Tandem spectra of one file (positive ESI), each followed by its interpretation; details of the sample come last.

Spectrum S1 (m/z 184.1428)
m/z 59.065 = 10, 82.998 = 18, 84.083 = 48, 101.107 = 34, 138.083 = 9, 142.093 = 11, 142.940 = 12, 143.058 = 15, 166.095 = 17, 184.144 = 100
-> Fragments with one fitting formula: 101.107 C5H13N2+. Retention 18.0 min.

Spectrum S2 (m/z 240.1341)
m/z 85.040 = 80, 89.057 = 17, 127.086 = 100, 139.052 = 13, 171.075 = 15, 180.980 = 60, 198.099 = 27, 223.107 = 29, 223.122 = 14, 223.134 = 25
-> Peaks explained: 223.107 C11H15N2O3+, 127.086 C6H11N2O+, 85.040 C3H5N2O+. Tentative composition C11H18N3O3+. Retention 18.1 min.

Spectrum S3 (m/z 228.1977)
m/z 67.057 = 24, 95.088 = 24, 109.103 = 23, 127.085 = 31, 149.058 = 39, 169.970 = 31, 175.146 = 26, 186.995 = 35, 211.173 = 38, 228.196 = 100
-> Not annotated. Retention 18.2 min.

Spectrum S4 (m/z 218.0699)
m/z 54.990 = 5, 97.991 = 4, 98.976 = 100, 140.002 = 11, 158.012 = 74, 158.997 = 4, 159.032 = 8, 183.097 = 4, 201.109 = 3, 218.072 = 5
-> Probably not a sample metabolite as such: calcium adduct ion, CaC7H16NO4+. Retention 18.3 min.

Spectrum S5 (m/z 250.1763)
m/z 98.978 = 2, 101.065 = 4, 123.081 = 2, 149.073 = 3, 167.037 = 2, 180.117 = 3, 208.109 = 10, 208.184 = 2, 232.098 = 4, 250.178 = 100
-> Not annotated. Retention 18.4 min.

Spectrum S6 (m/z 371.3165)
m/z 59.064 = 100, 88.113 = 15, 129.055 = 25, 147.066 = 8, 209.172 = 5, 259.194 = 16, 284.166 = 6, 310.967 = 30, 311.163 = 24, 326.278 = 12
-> Tentative composition C22H43O4+. This spectrum alone may not be enough to confirm it. Retention 18.4 min.

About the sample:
Sample origin: Mus musculus
Genotype: Bmal1 knockdown (shBmal1 adenovirus)
Method: positive mode
Treatment: 5% ethanol diet, 10 days
Material: liver tissue (pooled)
Study: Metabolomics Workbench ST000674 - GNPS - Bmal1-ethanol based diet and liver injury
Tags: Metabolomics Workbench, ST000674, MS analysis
